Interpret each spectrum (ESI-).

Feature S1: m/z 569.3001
569.3000  100 (precursor)
80.9652  57 (HO3S-)
94.9809  14 (CH3O3S-)
225.0077  11 (C6H9O7S-)
164.9862  9 (C4H5O5S-)
79.9574  8
78.9861  6 (CH3O2S-)
148.9914  5 (C4H5O4S-)
71.0139  5 (C3H3O2-)
134.9757  4 (C3H3O4S-)
152.9865  4 (C3H5O5S-)
125.0242  3 (C6H5O3-)
85.0294  3 (C4H5O2-)
122.9759  2 (C2H3O4S-)
299.0434  2
106.9809  2
87.0090  2
96.9599  2
269.2474  1
101.0245  1
59.0137  1
61.9883  1
Assignment: Tentatively the lipid SQMG 17:0 (C26H50O11S, [M-H]-). CE 27.5.

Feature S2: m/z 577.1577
284.0325  100 (C15H8O6-•)
577.1554  80 (precursor)
255.0296  69
227.0349  34 (C13H7O4-)
59.0138  30 (C2H3O2-)
517.3021  15
125.0244  14 (C6H5O3-)
285.0386  11
169.0139  9 (C7H5O5-)
71.0138  8 (C3H3O2-)
287.1505  8
256.0354  7
85.0294  7 (C4H5O2-)
113.0245  7 (C5H5O3-)
101.0244  7 (C4H5O3-)
288.1537  6
289.1552  6
535.3104  5
61.9883  5
73.0295  5 (C3H5O2-)
161.0244  4
69.0347  4
Assignment: [M-H]- of C27H30O14; a weak lead is CC1OC(OC2C(Oc3c(-c4ccc(O)cc4)oc4cc(O)cc(O)c4c3=O)OC(C)C(O)C2O)C(O)C(O)C1O or something close to it. CE 27.5.
Possible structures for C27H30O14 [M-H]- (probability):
  CC1OC(OC2C(Oc3c(-c4ccc(O)cc4)oc4cc(O)cc(O)c4c3=O)OC(C)C(O)C2O)C(O)C(O)C1O: 18%
  not listed: 82%

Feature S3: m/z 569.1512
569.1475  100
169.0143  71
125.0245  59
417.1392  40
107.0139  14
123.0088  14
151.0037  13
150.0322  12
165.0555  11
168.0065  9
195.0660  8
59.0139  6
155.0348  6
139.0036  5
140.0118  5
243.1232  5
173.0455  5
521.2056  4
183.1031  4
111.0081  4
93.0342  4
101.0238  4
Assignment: Fragments with one fitting formula: 125.0245 C6H5O3-, 59.0139 C2H3O2-. CE 27.5.

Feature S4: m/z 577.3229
341.2328  100 (C19H33O5-)
169.0142  95 (C7H5O5-)
61.9883  62
125.0245  54 (C6H5O3-)
253.0926  28 (C9H17O8-)
59.0138  27 (C2H3O2-)
517.3018  25 (C26H45O10- (C2H4O2 lost))
173.0454  23 (C7H9O5-)
225.1494  18 (C13H21O3-)
155.0349  15 (C7H7O4-)
251.1650  14 (C15H23O3-)
325.0566  13
71.0138  11 (C3H3O2-)
193.1231  11 (C12H17O2-)
343.0664  11
93.0347  10 (C6H5O-)
101.0245  10 (C4H5O3-)
97.0658  9 (C6H9O-)
107.0140  8
111.0451  8 (C6H7O2-)
425.2166  8
243.1601  7 (C13H23O4-)
Assignment: Ion formula probably C28H49O12-. CE 27.5.

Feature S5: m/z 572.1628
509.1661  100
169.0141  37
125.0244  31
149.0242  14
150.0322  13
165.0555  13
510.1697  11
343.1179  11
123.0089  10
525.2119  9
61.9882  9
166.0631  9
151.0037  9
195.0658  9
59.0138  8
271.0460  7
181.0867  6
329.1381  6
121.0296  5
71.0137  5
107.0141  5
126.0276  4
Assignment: Ion formula probably C24H30NO15-. CE 27.5.

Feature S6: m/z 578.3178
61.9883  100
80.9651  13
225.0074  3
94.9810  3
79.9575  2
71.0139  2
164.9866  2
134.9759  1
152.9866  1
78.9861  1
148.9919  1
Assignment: Formula candidates: C31H48NO7S-, score 0.17. CE 27.5.

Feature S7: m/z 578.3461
279.2328  100 (C18H31O2-)
504.3094  58 (C25H47NO7P- (C3H6O2 lost))
78.9590  23 (O3P-)
59.0138  20 (C2H3O2-)
80.9652  16
224.0694  9 (C7H15NO5P-)
280.2358  7
505.3131  5
94.9808  4
79.9574  3
225.0083  3
168.0430  3
164.9863  2
61.9883  2
152.9959  2
242.0794  2
82.9608  1
85.0294  1
Assignment: Tentatively the lipid LPC 18:2 (C26H50NO7P, [M+CH3COO]-). CE 27.5.

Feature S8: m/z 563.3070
327.2174  100 (C18H31O5-)
253.0927  33 (C9H17O8-)
171.1026  30 (C9H15O3-)
59.0138  28 (C2H3O2-)
85.0295  21 (C4H5O2-)
71.0138  15 (C3H3O2-)
211.1339  11 (C12H19O3-)
113.0244  11 (C5H5O3-)
101.0244  10 (C4H5O3-)
89.0245  9 (C3H5O3-)
229.1440  9 (C12H21O4-)
503.3250  7
125.0244  7 (C6H5O3-)
373.2586  7
88.9880  6 (C2HO4-)
169.0143  6 (C7H5O5-)
61.9883  6
328.2220  6
116.9287  5
57.0345  4 (C3H5O-)
72.9932  4 (C2HO3-)
96.9600  4
Assignment: Tentatively the lipid MGMG 18:2;O3 (C27H48O12, [M-H]-). CE 27.5.

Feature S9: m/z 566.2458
61.9883  100
59.0138  64 (C2H3O2-)
169.0142  15 (C7H5O5-)
125.0244  14 (C6H5O3-)
417.2488  11 (C21H37O8- (C3H3NO6 lost))
399.2390  10 (C21H35O7- (C3H5NO7 lost))
71.0139  9 (C3H3O2-)
414.1497  8
101.0245  5 (C4H5O3-)
113.0244  5 (C5H5O3-)
459.2589  5
170.0174  4
123.0087  4
85.0296  4
168.0062  4
300.0278  4
107.0137  3
151.0034  3
73.0295  3
413.1458  3
83.0139  3
89.0244  3
Assignment: Ion formula probably C24H40NO14-. CE 27.5.

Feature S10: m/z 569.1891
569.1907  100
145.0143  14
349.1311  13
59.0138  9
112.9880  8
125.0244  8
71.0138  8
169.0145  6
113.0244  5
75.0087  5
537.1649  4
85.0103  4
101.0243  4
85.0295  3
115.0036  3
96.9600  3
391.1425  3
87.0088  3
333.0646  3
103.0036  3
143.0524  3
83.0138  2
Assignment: Fragments with one fitting formula: 145.0143 C5H5O5-, 125.0244 C6H5O3-, 115.0036 C4H3O4-, 113.0244 C5H5O3-, 103.0036 C3H3O4-, 101.0243 C4H5O3-, 87.0088 C3H3O3-, 85.0295 C4H5O2-, 83.0138 C4H3O2-, 75.0087 C2H3O3-, 71.0138 C3H3O2-, 59.0138 C2H3O2-. Possible markers: 113.0244 (hexuronic acid or hexose fragment). Formula candidates: C27H29N4O10-, score 0.21. CE 27.5.

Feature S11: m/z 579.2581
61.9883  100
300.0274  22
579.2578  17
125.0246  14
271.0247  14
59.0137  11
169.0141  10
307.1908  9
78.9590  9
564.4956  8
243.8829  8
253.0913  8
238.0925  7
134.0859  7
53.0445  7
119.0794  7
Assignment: Fragments with one fitting formula: 125.0246 C6H5O3-, 59.0137 C2H3O2-. CE 27.5.

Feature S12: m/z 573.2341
165.0557  100 (C9H9O3-)
150.0323  91 (C8H6O3-•)
195.0663  63 (C10H11O4-)
149.0244  54 (C8H5O3-)
166.0635  39 (C9H10O3-•)
343.1186  32 (C19H19O6-)
329.1391  30 (C19H21O5-)
525.2127  30 (C29H33O9- (CH4O2 lost))
181.0872  20 (C10H13O3-)
121.0296  16 (C7H5O2-)
164.0479  15 (C9H8O3-•)
122.0377  13 (C7H6O2-•)
169.0144  9 (C7H5O5-)
59.0137  8 (C2H3O2-)
96.9602  8
125.0246  8 (C6H5O3-)
314.1158  8
180.0426  6
93.0345  5 (C6H5O-)
526.2142  4
151.0380  4
71.0137  4
Assignment: Tentatively COc1cc(C(O)C(CO)Oc2ccc(C(O)C(CO)Oc3ccc(CCCO)cc3OC)cc2OC)ccc1O (C30H38O11, [M-H]-). CE 27.5.
Possible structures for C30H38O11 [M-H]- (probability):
  COc1cc(C(O)C(CO)Oc2ccc(C(O)C(CO)Oc3ccc(CCCO)cc3OC)cc2OC)ccc1O: 59%
  not listed: 41%

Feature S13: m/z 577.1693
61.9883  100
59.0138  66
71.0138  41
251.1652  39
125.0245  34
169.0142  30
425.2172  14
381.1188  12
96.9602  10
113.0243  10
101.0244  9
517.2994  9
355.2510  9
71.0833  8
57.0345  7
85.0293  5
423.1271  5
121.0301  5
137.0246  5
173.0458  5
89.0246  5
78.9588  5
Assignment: Fragments with one fitting formula: 125.0245 C6H5O3-, 113.0243 C5H5O3-, 101.0244 C4H5O3-, 85.0293 C4H5O2-, 71.0138 C3H3O2-, 59.0138 C2H3O2-, 57.0345 C3H5O-. CE 27.5.

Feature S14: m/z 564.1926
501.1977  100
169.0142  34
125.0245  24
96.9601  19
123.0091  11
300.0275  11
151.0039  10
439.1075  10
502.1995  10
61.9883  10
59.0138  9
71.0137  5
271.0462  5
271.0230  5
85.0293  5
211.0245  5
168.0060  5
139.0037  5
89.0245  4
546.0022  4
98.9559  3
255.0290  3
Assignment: Fragments with one fitting formula: 125.0245 C6H5O3-, 85.0293 C4H5O2-, 71.0137 C3H3O2-, 59.0138 C2H3O2-. CE 27.5.

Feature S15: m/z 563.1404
284.0325  100 (C15H8O6-•)
563.1403  83 (precursor)
255.0298  64
227.0347  34 (C13H7O4-)
285.0386  15
59.0138  11 (C2H3O2-)
113.0244  7 (C5H5O3-)
85.0294  7 (C4H5O2-)
256.0338  6
72.9929  5 (C2HO3-)
71.0137  5 (C3H3O2-)
101.0243  5 (C4H5O3-)
341.1386  5
73.0294  4 (C3H5O2-)
503.1938  3
89.0246  3
151.0038  2
171.0301  2
83.0139  2
145.0505  2
189.0401  2
283.0228  2
Assignment: [M-H]- of C26H28O14; a weak lead is CC1OC(OC2C(Oc3c(-c4ccc(O)cc4)oc4cc(O)cc(O)c4c3=O)OCC(O)C2O)C(O)C(O)C1O or something close to it. Likely class: Flavonoids. CE 27.5.
Possible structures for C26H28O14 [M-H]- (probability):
  Artabotryside B, CC1OC(OC2C(Oc3c(-c4ccc(O)cc4)oc4cc(O)cc(O)c4c3=O)OC(CO)C2O)C(O)C(O)C1O: 30%
  CC1OC(OC2C(Oc3c(-c4ccc(O)cc4)oc4cc(O)cc(O)c4c3=O)OCC(O)C2O)C(O)C(O)C1O: 8%
  not listed: 62%

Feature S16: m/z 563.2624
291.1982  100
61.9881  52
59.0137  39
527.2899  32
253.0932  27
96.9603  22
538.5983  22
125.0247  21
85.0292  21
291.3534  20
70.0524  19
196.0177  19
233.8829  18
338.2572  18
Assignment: Fragments with one fitting formula: 125.0247 C6H5O3-, 85.0292 C4H5O2-, 59.0137 C2H3O2-. CE 27.5.

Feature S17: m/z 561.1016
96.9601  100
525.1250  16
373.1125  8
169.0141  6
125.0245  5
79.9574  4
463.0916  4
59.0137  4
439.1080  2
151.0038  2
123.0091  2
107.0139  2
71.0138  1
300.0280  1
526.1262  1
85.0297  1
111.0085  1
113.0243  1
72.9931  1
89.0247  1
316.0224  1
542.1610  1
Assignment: Mass differences fit HCl to 525.1250. Fragments with one fitting formula: 125.0245 C6H5O3-. CE 27.5.

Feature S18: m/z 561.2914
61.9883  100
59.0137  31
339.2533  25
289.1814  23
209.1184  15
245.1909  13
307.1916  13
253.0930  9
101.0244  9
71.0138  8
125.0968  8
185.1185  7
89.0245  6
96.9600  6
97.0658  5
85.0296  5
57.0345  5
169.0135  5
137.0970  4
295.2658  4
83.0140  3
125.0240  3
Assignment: Ion formula probably C27H45O12-. CE 27.5.

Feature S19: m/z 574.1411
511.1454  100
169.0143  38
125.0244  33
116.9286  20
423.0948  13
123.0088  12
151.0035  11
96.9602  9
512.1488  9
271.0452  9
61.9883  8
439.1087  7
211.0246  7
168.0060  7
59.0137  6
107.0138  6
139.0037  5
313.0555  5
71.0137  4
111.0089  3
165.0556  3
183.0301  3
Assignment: Fragments with one fitting formula: 125.0244 C6H5O3-, 59.0137 C2H3O2-. CE 27.5.

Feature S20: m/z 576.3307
277.2170  100 (C18H29O2-)
502.2941  31 (C25H45NO7P- (C3H6O2 lost))
59.0138  15 (C2H3O2-)
78.9590  6 (O3P-)
278.2206  5
242.0796  3
503.2984  2
168.0431  2
61.9883  1
70.9758  1
152.9958  1
Assignment: Likely formula C26H48NO7P ([M+CH3COO]-, ion C28H51NO9P-). CE 27.5.

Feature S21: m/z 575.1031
575.1038  100 (precursor)
125.0244  76 (C6H5O3-)
169.0142  70 (C7H5O5-)
423.0933  54 (C19H19O11- (C7H4O4 lost))
59.0138  36 (C2H3O2-)
96.9601  29
71.0138  22 (C3H3O2-)
439.1060  19
113.0245  16 (C5H5O3-)
151.0036  16
101.0245  16 (C4H5O3-)
317.0301  15 (C15H9O8-)
89.0244  15 (C3H5O3-)
313.0560  13 (C13H13O9-)
123.0087  12
107.0140  12
85.0295  9 (C4H5O2-)
109.0296  8 (C6H5O2-)
168.0065  8 (C7H4O5-•)
73.0295  7 (C3H5O2-)
465.0669  7 (C20H17O13- (C6H6O2 lost))
139.0039  6
Assignment: [M-H]- of C26H24O15; a weak lead is 2,6-di-O-galloylarbutin, O=C(OCC1OC(Oc2ccc(O)cc2)C(OC(=O)c2cc(O)c(O)c(O)c2)C(O)C1O)c1cc(O)c(O)c(O)c1 or something close to it. CE 27.5.
Possible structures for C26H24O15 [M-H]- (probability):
  2,6-di-O-galloylarbutin, O=C(OCC1OC(Oc2ccc(O)cc2)C(OC(=O)c2cc(O)c(O)c(O)c2)C(O)C1O)c1cc(O)c(O)c(O)c1: 12%
  O=C(OC1C(Oc2ccc(O)cc2)OC(CO)C(O)C1OC(=O)c1cc(O)c(O)c(O)c1)c1cc(O)c(O)c(O)c1: 3%
  not listed: 85%

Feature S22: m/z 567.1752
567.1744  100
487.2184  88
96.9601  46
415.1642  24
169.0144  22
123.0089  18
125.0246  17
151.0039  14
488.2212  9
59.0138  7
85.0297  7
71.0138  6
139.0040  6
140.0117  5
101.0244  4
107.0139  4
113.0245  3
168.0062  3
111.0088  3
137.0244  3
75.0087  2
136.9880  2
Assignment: Mass differences fit SO3 to 487.2184. Fragments with one fitting formula: 125.0246 C6H5O3-, 85.0297 C4H5O2-, 71.0138 C3H3O2-, 59.0138 C2H3O2-. Formula candidates: C23H35O14S-, score 0.11. CE 27.5.

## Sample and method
Species named by the depositors: Calliandra haematocephala
Mass spectrometer: Q Exactive
Project: Reference metabolome of Calliandra haematocephala, several tissues, redundant spectra removed
